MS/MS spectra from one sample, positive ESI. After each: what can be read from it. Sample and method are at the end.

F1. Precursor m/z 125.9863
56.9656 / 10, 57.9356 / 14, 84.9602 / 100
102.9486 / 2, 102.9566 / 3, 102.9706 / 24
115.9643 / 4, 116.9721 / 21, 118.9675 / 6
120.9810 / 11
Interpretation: Likely inorganic or metal-containing ion. Estimated probability 0.80. Observed at 718 s.

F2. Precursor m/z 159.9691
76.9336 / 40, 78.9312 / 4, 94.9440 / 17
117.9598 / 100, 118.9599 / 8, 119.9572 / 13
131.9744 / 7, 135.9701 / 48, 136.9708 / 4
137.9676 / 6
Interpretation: Likely inorganic or metal-containing ion. Estimated probability 0.80. Observed at 717 s.

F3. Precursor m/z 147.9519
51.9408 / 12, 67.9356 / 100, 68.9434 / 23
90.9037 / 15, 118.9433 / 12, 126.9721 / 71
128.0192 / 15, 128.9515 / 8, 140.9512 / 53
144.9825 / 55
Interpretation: Likely inorganic or metal-containing ion. Estimated probability 0.80. Observed at 717 s.

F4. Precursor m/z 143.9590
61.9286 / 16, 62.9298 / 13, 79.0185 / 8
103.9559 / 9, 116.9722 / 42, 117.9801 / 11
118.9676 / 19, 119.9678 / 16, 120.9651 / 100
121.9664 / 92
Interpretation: Likely inorganic or metal-containing ion. Estimated probability 0.80. Observed at 716 s.

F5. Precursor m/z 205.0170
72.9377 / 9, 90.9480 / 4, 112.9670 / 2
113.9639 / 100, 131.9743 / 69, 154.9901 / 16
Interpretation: Likely inorganic or metal-containing ion. Estimated probability 0.80. Observed at 719 s.

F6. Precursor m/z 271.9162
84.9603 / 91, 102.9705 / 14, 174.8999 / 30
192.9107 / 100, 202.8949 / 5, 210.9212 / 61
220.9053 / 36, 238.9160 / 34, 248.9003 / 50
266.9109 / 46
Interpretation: Likely inorganic or metal-containing ion. Estimated probability 0.80. Observed at 719 s.

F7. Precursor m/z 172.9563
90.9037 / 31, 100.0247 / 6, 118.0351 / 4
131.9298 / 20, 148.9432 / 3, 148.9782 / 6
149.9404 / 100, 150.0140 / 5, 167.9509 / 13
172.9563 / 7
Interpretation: Likely inorganic or metal-containing ion. Estimated probability 0.80. Observed at 718 s.

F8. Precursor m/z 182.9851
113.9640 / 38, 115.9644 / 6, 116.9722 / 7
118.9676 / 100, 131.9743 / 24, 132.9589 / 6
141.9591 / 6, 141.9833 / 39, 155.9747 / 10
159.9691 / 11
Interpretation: Likely inorganic or metal-containing ion. Estimated probability 0.80. Observed at 717 s.

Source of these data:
Instrument: Q Exactive
Run type: blank
Method: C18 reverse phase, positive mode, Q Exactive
Dataset: ONR Primary - Stool and Plasma
